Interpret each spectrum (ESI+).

{"title": 1, "precursorMz": 246.2430, "mass": [62.0645, 70.0639, 88.0745, 102.0905, 106.0869, 184.2058, 202.2146, 228.2321, 229.2372, 244.2064, 246.2423], "intensity": [19, 48, 106, 71, 112, 36, 52, 195, 63, 19, 1000], "annotation": ["", "", "", "", "", "C12H26N+ (C2H6O2 lost)", "", "C14H30NO+ (H2O lost)", "", "", "C14H32NO2+ precursor"]}
Annotation: Composition C14H32NO2+; not identified further. A better scan would help confirm this. Estimated probability 0.98. RT = 310 s

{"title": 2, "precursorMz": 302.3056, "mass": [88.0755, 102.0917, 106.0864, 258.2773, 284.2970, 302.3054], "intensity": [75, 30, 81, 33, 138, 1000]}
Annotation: Composition C18H40NO2+; not identified further. Estimated probability 1.00. RT = 390 s

{"title": 3, "precursorMz": 332.2184, "mass": [86.0969, 128.1072, 173.1278, 174.1288], "intensity": [296, 148, 1000, 51], "annotation": ["C5H12N+", "C7H14NO+", "C8H17N2O2+", ""]}
Annotation: [M+H]+ of C15H29N3O5; a weak lead is Ser-Ile-Leu, CCC(C)C(NC(=O)C(N)CO)C(=O)NC(CC(C)C)C(=O)O or something close to it. Estimated probability 0.51. RT = 215 s.
Candidates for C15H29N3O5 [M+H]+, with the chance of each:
0.16 Ser-Ile-Ile, CCC(C)C(NC(=O)C(NC(=O)C(N)CO)C(C)CC)C(=O)O
0.10 Ser-Ile-Leu, CCC(C)C(NC(=O)C(N)CO)C(=O)NC(CC(C)C)C(=O)O
0.04 Ser-Leu-Leu, CC(C)CC(NC(=O)C(CC(C)C)NC(=O)C(N)CO)C(=O)O
0.04 Ser-Leu-Ile, CCC(C)C(NC(=O)C(CC(C)C)NC(=O)C(N)CO)C(=O)O
0.66 something else

{"title": 4, "precursorMz": 691.4183, "mass": [123.0415, 257.1514, 258.1548, 275.1618, 357.2037, 358.2069], "intensity": [87, 1000, 175, 128, 900, 219], "annotation": ["C5H8NaO2+", "C15H22NaO2+", "", "C15H24NaO3+", "C20H30NaO4+", ""]}
Annotation: Best ion formula, uncertain: C40H60NaO8+. Estimated probability 0.82. RT = 431 s

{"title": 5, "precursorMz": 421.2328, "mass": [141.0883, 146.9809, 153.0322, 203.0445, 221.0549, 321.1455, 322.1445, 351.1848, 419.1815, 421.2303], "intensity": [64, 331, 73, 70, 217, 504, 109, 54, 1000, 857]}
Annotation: Composition C18H39NaO7P+; not identified further. A better scan would help confirm this. RT = 446 s

{"title": 6, "precursorMz": 649.1370, "mass": [185.0424, 287.0567, 303.0493, 309.0371, 324.0242, 325.0329, 471.0906, 472.0937, 473.0954, 487.0847, 488.0880, 489.0923, 503.0525, 649.1364], "intensity": [105, 232, 54, 116, 52, 118, 984, 218, 52, 840, 195, 49, 47, 1000], "annotation": ["C6H10NaO5+", "", "C15H11O7+", "C15H10NaO6+", "", "C15H10NaO7+", "", "", "", "C21H20NaO12+", "", "", "", "C27H30NaO17+ precursor"]}
Annotation: Likely formula C27H30O17 ([M+Na]+, ion C27H30NaO17+). Estimated probability 0.86. RT = 222 s

{"title": 7, "precursorMz": 355.1729, "mass": [203.0523, 204.0555, 355.1726], "intensity": [669, 30, 1000], "annotation": ["C6H12NaO6+", "", "C16H28NaO7+ precursor"]}
Annotation: Best ion formula, uncertain: C16H28NaO7+. Estimated probability 0.76. RT = 226 s.
Candidates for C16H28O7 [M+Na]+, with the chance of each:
0.04 p-Menth-1-ene-4,6-diol 4-glucoside, CC1=CCC(OC2OC(CO)C(O)C(O)C2O)(C(C)C)CC1O
0.04 CC(C)C1(OC2OC(CO)C(O)C(O)C2O)CC=C(CO)CC1
0.03 6Z-8-Hydroxygeraniol 8-O-glucoside, CC(=CCCC(C)=CCOC1OC(CO)C(O)C(O)C1O)CO
0.89 something else

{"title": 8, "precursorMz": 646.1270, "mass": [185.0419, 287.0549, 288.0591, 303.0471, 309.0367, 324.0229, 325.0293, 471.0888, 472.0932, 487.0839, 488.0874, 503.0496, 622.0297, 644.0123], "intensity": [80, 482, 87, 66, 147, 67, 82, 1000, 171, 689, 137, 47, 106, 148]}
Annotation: No annotation. RT = 223 s

{"title": 9, "precursorMz": 542.3214, "mass": [146.9816, 184.0735, 185.0049, 216.9783, 337.2741, 363.0031, 483.2506], "intensity": [151, 1000, 90, 78, 107, 71, 92], "annotation": ["C2H5NaO4P+", "", "", "", "C21H37O3+", "", ""]}
Annotation: Best ion formula, uncertain: C26H50NNaO7P+. Estimated probability 0.87. RT = 407 s

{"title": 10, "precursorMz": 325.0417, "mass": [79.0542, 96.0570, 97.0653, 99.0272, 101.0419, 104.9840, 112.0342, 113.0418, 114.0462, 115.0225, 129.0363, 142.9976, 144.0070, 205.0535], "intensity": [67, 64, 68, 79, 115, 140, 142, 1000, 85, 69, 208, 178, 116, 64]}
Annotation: By mass alone: 142.9976 C5H3O5+, 97.0653 C6H9O+, 79.0542 C6H7+. RT = 331 s

{"title": 11, "precursorMz": 897.2084, "mass": [271.0605, 272.0638, 433.1135, 434.1165], "intensity": [1000, 165, 281, 72], "annotation": ["C15H11O5+", "", "C21H21O10+", ""]}
Annotation: Best ion formula, uncertain: C42H41O22+. A better scan would help confirm this. Estimated probability 0.84. RT = 252 s

{"title": 12, "precursorMz": 649.1379, "mass": [185.0420, 303.0505, 324.0251, 325.0323, 340.9970, 377.0204, 395.0297, 487.0850, 488.0881, 489.0898, 503.0503, 521.0605, 649.1379], "intensity": [60, 157, 47, 95, 42, 57, 56, 794, 197, 36, 84, 72, 1000], "annotation": ["C6H10NaO5+", "C15H11O7+", "", "C15H10NaO7+", "C7H10NaO14+", "C9H13O16+", "C9H15O17+", "C21H20NaO12+", "", "", "", "", "C27H30NaO17+ precursor"]}
Annotation: [M+Na]+ of C27H30O17; a weak lead is q-Gal-glu, O=c1c(OC2OC(CO)C(O)C(O)C2O)c(-c2ccc(O)c(O)c2)oc2cc(OC3OC(CO)C(O)C(O)C3O)cc(O)c12 or something close to it. Estimated probability 0.52. RT = 219 s.
Candidates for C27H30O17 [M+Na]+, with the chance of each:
0.10 q-Gal-glu, O=c1c(OC2OC(CO)C(O)C(O)C2O)c(-c2ccc(O)c(O)c2)oc2cc(OC3OC(CO)C(O)C(O)C3O)cc(O)c12
0.90 something else

{"title": 13, "precursorMz": 1107.5220, "mass": [216.9251, 363.0891, 365.1033, 766.3976, 767.4230, 1107.5234], "intensity": [34, 172, 32, 40, 73, 1000], "annotation": ["", "C12H20NaO11+", "C21H17O6+", "", "C40H63O14+", "C50H84NaO25+ precursor"]}
Annotation: [M+Na]+ of C50H84O25; a weak lead is Capsianoside ii, C=CC(C)(CCC=C(C)CCC=C(C)CCC=C(C)COC1OC(C)C(O)C(OC2OC(COC3OC(C)C(O)C(O)C3O)C(O)C(O)C2O)C1O)OC1OC(CO)C(O)C(O)C1OC1OC(CO)C(O)C(O)C1O or something close to it. Likely class: Prenol lipids. Estimated probability 0.65. RT = 304 s.
Candidates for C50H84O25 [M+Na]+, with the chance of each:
0.65 Capsianoside ii, C=CC(C)(CCC=C(C)CCC=C(C)CCC=C(C)COC1OC(C)C(O)C(OC2OC(COC3OC(C)C(O)C(O)C3O)C(O)C(O)C2O)C1O)OC1OC(CO)C(O)C(O)C1OC1OC(CO)C(O)C(O)C1O
0.07 C=CC(C)(CCC=C(C)CCC=C(C)CCC=C(C)COC1OC(COC2OC(C)C(O)C(O)C2O)C(OC2OC(C)C(O)C(O)C2O)C(O)C1O)OC1OC(CO)C(O)C(O)C1OC1OC(CO)C(O)C(O)C1O
0.05 C=CC(C)(CCC=C(C)CCC=C(C)CCC=C(C)COC1OC(COC2OC(C)C(O)C(O)C2O)C(OC2OC(C)C(O)C(O)C2O)C(O)C1O)OC1OC(CO)C(OC2OC(CO)C(O)C(O)C2O)C(O)C1O
0.04 C=CC(C)(CCC=C(C)CCC=C(C)CCC=C(C)COC1OC(COC2OC(C)C(O)C(O)C2O)C(O)C(O)C1OC1OC(CO)C(O)C(O)C1O)OC1OC(CO)C(OC2OC(C)C(O)C(O)C2O)C(O)C1O
0.19 something else

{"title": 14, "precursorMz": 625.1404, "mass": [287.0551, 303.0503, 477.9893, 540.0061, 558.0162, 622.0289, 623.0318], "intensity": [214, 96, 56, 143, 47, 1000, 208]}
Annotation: Best ion formula, uncertain: C27H29O17+. A better scan would help confirm this. Much of the strong signal is not assigned to this ion. RT = 223 s

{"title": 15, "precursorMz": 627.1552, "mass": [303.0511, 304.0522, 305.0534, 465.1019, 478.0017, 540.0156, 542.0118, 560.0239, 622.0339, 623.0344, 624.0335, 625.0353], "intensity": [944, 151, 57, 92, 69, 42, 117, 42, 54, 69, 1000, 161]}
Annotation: Best ion formula, uncertain: C27H31O17+. Much of the strong signal is not assigned to this ion. RT = 216 s

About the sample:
Source given for the study: food metagenome
Mass spectrometer: maXis
Material: food and beverage
Extract: ethanol
Method: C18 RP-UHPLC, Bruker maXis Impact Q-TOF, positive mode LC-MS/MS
Study: Global Foodomics dataset 3500
Repository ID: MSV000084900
